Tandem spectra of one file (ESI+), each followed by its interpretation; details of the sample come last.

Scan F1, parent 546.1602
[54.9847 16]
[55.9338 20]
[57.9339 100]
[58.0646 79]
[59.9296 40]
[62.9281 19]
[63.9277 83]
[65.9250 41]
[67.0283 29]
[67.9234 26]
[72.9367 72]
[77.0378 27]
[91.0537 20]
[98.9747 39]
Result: No confident formula. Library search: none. RT 1343 s.

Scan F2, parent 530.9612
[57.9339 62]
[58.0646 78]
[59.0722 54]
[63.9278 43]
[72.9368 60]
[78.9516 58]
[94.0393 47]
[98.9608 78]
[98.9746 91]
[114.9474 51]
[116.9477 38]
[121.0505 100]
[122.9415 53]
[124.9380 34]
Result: Low-mass fragments fit 121.0505 C5H5N4+. No confident formula. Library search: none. RT 1344 s.

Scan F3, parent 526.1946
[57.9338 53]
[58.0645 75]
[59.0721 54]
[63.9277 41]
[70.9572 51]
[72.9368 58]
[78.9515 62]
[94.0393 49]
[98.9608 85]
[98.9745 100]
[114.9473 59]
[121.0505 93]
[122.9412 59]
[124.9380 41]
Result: Low-mass fragments fit 121.0505 C5H5N4+. No confident formula. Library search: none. RT 1345 s.

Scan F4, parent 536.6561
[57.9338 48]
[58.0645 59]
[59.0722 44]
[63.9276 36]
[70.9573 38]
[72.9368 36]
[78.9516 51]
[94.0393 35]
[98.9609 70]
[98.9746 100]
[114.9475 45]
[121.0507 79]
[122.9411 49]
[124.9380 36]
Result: Reads as inorganic or metal-containing ion. (p = 0.65). RT 1346 s.

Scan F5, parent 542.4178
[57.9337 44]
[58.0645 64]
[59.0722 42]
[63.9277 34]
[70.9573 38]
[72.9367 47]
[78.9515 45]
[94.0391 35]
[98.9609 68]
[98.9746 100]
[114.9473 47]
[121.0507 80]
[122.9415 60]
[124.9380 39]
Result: Low-mass fragments fit 121.0507 C5H5N4+. No confident formula. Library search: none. RT 1347 s.

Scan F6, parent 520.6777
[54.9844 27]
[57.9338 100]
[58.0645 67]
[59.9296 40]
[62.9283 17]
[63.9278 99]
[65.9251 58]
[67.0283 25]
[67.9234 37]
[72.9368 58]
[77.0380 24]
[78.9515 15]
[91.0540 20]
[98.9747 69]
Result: Reads as inorganic or metal-containing ion. (p = 0.65). RT 1347 s.

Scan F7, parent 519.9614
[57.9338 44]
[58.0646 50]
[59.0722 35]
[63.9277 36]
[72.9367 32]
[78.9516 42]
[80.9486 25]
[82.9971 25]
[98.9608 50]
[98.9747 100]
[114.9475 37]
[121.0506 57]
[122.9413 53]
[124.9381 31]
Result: Reads as inorganic or metal-containing ion. (p = 0.65). RT 1349 s.

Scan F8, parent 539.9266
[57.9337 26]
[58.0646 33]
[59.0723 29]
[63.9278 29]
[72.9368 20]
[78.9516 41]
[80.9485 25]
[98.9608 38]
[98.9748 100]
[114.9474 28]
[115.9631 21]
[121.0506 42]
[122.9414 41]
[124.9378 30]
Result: Reads as inorganic or metal-containing ion. (p = 0.65). RT 1350 s.

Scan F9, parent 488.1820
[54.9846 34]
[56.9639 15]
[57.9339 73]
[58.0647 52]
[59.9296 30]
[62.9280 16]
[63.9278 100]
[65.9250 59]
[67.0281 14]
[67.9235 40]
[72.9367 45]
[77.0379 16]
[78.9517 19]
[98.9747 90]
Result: No confident formula. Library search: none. RT 1351 s.

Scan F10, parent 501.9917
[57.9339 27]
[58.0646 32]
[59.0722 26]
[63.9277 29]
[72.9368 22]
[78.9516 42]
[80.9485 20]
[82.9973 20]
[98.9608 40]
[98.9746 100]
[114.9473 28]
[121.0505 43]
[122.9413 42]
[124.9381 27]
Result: Reads as inorganic or metal-containing ion. (p = 0.80). RT 1351 s.

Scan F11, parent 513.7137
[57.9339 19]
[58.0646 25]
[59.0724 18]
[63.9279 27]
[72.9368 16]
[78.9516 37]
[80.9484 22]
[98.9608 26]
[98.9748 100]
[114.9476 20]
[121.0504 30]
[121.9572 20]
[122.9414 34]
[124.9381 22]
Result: Reads as inorganic or metal-containing ion. (p = 0.65). RT 1354 s.

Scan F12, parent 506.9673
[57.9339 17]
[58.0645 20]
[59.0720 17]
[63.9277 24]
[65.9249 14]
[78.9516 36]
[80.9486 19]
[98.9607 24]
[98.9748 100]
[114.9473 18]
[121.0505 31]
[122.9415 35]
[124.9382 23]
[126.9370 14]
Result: Reads as inorganic or metal-containing ion. (p = 0.65). RT 1354 s.

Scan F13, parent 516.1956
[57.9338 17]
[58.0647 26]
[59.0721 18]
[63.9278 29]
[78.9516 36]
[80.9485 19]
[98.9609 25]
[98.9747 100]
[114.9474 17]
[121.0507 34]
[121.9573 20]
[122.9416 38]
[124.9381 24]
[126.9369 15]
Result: Low-mass fragments fit 121.0507 C5H5N4+. No confident formula. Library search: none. RT 1355 s.

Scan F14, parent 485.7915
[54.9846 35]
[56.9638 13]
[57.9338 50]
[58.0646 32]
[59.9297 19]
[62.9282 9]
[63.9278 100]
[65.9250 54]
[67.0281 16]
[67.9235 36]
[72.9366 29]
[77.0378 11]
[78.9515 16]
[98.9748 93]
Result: Reads as inorganic or metal-containing ion. (p = 0.65). RT 1355 s.

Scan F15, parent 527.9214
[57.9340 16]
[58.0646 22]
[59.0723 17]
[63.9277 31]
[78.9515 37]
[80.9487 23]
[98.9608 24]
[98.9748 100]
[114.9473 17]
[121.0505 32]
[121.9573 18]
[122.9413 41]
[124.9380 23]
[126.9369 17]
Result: Reads as inorganic or metal-containing ion. (p = 0.65). RT 1356 s.

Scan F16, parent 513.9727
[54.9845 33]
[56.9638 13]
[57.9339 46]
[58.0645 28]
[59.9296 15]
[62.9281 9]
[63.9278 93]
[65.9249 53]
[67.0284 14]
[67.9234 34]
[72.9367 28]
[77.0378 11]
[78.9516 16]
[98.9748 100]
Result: Reads as inorganic or metal-containing ion. (p = 0.65). RT 1356 s.

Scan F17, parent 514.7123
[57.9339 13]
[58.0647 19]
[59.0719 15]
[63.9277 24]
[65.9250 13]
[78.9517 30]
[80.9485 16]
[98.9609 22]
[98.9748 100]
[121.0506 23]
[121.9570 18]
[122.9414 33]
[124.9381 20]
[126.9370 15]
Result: Reads as inorganic or metal-containing ion. (p = 0.65). RT 1357 s.

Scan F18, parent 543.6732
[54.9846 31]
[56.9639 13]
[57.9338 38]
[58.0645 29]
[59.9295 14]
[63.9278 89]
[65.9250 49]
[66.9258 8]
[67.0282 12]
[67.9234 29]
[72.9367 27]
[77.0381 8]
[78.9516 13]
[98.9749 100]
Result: Reads as inorganic or metal-containing ion. (p = 0.65). RT 1360 s.

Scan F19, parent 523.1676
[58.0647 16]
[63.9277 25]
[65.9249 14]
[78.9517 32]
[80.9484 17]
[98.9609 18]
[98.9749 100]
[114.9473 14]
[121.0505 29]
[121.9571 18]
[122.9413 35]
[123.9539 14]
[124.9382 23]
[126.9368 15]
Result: Low-mass fragments fit 121.0505 C5H5N4+. No confident formula. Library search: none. RT 1363 s.

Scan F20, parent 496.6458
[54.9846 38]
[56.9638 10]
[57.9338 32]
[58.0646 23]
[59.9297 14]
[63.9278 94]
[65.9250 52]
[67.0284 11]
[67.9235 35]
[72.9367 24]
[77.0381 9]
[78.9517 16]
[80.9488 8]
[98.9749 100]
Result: Reads as inorganic or metal-containing ion. (p = 0.65). RT 1364 s.

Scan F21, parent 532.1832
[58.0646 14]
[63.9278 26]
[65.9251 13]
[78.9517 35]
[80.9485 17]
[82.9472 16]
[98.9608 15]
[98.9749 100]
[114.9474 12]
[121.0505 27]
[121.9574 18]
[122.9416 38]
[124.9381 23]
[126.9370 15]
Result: Low-mass fragments fit 121.0505 C5H5N4+. No confident formula. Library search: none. RT 1364 s.

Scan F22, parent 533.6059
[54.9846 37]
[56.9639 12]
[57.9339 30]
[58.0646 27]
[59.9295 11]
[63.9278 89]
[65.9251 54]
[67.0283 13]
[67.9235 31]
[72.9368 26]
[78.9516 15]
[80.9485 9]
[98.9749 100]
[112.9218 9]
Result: Reads as inorganic or metal-containing ion. (p = 0.65). RT 1365 s.

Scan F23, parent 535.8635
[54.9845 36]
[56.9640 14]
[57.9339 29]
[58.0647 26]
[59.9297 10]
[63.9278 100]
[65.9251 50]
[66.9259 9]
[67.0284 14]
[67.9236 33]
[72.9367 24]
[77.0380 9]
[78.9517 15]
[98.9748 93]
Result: Reads as inorganic or metal-containing ion. (p = 0.65). RT 1365 s.

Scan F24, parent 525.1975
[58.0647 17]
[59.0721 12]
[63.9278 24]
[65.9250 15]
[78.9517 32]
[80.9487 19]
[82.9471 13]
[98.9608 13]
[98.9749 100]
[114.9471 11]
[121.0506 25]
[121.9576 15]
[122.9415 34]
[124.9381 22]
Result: Low-mass fragments fit 121.0506 C5H5N4+, 58.0647 C3H8N+. No confident formula. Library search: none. RT 1366 s.

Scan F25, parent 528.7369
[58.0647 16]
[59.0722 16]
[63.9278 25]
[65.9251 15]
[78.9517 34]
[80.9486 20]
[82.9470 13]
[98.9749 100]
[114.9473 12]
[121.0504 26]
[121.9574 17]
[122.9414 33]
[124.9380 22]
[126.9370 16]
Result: Reads as inorganic or metal-containing ion. (p = 0.80). RT 1367 s.

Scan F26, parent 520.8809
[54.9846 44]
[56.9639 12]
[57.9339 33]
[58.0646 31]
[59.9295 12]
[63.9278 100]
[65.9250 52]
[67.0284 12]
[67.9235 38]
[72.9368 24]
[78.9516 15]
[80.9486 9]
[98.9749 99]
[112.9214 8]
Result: Reads as inorganic or metal-containing ion. (p = 0.65). RT 1368 s.

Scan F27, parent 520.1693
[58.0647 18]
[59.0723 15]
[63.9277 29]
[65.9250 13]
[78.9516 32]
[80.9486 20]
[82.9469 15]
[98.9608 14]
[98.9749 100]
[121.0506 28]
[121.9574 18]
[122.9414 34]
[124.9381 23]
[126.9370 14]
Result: Low-mass fragments fit 121.0506 C5H5N4+. No confident formula. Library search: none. RT 1371 s.

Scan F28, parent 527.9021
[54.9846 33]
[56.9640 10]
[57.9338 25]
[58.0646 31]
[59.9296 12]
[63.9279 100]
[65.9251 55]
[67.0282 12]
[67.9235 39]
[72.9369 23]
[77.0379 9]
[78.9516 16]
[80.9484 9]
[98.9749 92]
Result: Reads as inorganic or metal-containing ion. (p = 0.65). RT 1372 s.

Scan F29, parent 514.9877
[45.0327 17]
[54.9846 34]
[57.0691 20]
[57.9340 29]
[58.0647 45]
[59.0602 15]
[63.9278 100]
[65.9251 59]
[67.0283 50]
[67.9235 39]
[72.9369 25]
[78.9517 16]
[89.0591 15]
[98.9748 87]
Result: Low-mass fragments fit 59.0602 C2H7N2+. No confident formula. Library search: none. RT 1374 s.

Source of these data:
Species named by the depositors: Water
Study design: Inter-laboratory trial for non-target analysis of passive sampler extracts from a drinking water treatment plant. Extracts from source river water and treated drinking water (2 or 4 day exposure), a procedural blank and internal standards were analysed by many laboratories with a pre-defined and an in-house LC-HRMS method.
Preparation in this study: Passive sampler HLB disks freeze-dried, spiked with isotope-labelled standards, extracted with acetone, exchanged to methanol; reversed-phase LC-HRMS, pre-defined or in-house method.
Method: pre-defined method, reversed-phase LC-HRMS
Material: river water passive sampler extract
Repository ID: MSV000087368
